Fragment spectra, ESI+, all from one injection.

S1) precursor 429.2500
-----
81.070 / 29 [C6H9+]
83.087 / 19
93.070 / 28 [C7H9+]
95.087 / 20
97.065 / 19 [C6H9O+]
97.102 / 48 [C7H13+]
99.046 / 18
107.086 / 32 [C8H11+]
121.101 / 37 [C9H13+]
123.081 / 20
125.096 / 82
127.112 / 20 [C8H15O+]
133.065 / 100 [C9H9O+]
133.101 / 20 [C10H13+]
139.112 / 41 [C9H15O+]
189.115 / 30
203.131 / 31
209.157 / 18
295.232 / 37
377.269 / 45
395.280 / 38
429.249 / 51 [C22H37O8+ precursor]
-----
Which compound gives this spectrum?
The ion is C22H37O8+. This scan alone may not settle the call. Confidence 0.91. Observed at 253 s.

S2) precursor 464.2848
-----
81.071 / 20 [C6H9+]
95.086 / 16 [C7H11+]
97.102 / 29 [C7H13+]
99.045 / 17 [C5H7O2+]
107.086 / 25 [C8H11+]
121.101 / 31 [C9H13+]
125.096 / 48
133.067 / 17
135.081 / 14 [C9H11O+]
139.112 / 35 [C9H15O+]
189.112 / 44 [C9H17O4+]
203.128 / 38 [C10H19O4+]
227.128 / 47 [C12H19O4+]
241.143 / 51 [C13H21O4+]
245.138 / 100 [C12H21O5+]
246.142 / 16
249.110 / 71
259.158 / 52
305.136 / 18
411.238 / 24 [C22H35O7+ loss of 2 H2O + NH3]
429.249 / 53 [C22H37O8+ loss of H2O + NH3]
430.252 / 16
-----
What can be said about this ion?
Best ion formula, uncertain: C22H42NO9+. Observed at 254 s.

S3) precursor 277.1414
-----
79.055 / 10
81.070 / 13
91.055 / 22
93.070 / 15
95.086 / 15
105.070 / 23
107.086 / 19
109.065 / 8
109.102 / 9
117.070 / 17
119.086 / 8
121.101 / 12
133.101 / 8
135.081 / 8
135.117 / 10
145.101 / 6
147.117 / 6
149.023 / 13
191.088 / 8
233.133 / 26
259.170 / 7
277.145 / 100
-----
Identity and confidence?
Low-mass fragments fit 147.117 C11H15+, 135.117 C10H15+, 133.101 C10H13+, 121.101 C9H13+, 119.086 C9H11+, 109.102 C8H13+, 109.065 C7H9O+, 107.086 C8H11+, 105.070 C8H9+, 95.086 C7H11+, 93.070 C7H9+, 91.055 C7H7+, 81.070 C6H9+, 79.055 C6H7+. Observed at 254 s.

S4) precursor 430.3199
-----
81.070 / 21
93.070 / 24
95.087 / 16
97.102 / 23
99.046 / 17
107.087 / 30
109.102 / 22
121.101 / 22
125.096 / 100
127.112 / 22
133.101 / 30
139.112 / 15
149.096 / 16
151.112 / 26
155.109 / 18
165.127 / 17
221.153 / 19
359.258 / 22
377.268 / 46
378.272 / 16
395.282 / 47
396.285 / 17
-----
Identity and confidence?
Low-mass fragments fit 133.101 C10H13+, 127.112 C8H15O+, 121.101 C9H13+, 109.102 C8H13+, 97.102 C7H13+, 93.070 C7H9+, 81.070 C6H9+. Observed at 256 s.

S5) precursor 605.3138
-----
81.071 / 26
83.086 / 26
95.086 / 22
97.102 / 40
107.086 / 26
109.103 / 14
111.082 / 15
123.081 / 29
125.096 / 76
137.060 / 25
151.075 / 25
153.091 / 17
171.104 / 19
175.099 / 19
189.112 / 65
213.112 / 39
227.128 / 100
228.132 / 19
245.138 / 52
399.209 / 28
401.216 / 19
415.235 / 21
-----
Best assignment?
Low-mass fragments fit 107.086 C8H11+, 97.102 C7H13+, 95.086 C7H11+, 83.086 C6H11+, 81.071 C6H9+. Observed at 257 s.

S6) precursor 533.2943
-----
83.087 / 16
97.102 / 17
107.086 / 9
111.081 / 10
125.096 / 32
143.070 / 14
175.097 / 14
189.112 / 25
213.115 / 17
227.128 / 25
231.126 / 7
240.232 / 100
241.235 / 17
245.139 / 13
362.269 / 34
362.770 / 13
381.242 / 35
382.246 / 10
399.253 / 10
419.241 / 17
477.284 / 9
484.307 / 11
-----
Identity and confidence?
Best ion formula, uncertain: C24H46NaO11+. Another ion of the same compound would help confirm this. Observed at 257 s.

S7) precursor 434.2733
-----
81.070 / 11 [C6H9+]
83.086 / 12 [C6H11+]
95.086 / 12 [C7H11+]
97.102 / 31 [C7H13+]
107.086 / 18 [C8H11+]
109.102 / 53 [C8H13+]
121.040 / 10
125.096 / 55
155.107 / 11 [C9H15O2+]
171.104 / 12 [C12H13N+•]
173.118 / 27 [C9H17O3+]
189.112 / 57 [C9H17O4+]
227.128 / 100 [C12H19O4+]
228.131 / 14
229.143 / 73 [C12H21O4+]
230.147 / 11
245.138 / 73 [C12H21O5+]
246.142 / 14
335.184 / 12
365.277 / 11
399.238 / 71 [C21H35O7+ loss of H2O + NH3]
400.241 / 24
-----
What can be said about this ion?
Likely formula C21H36O8 ([M+NH4]+, ion C21H40NO8+). Confidence 0.99. Observed at 258 s.

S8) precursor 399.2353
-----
81.070 / 18 [C6H9+]
83.086 / 25 [C6H11+]
93.070 / 9 [C7H9+]
95.086 / 15 [C7H11+]
97.102 / 64 [C7H13+]
107.086 / 22 [C8H11+]
109.102 / 100 [C8H13+]
110.105 / 9
111.081 / 10 [C7H11O+]
119.086 / 10 [C9H11+]
125.096 / 78
126.100 / 9
135.080 / 9 [C9H11O+]
153.091 / 7 [C9H13O2+]
155.107 / 11 [C9H15O2+]
171.101 / 14 [C9H15O3+]
173.117 / 25 [C9H17O3+]
189.112 / 63 [C9H17O4+]
190.115 / 8
227.128 / 46 [C12H19O4+]
240.232 / 15
399.238 / 83 [C21H35O7+ precursor]
-----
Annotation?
Likely formula C21H34O7 ([M+H]+, ion C21H35O7+). Confidence 0.73. Observed at 259 s.

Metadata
Source: Homo sapiens
MS platform: Q Exactive
Preparation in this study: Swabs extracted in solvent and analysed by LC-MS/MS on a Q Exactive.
Area: right
Material: skin swab
Dataset: MS Group 3 through 3
Repository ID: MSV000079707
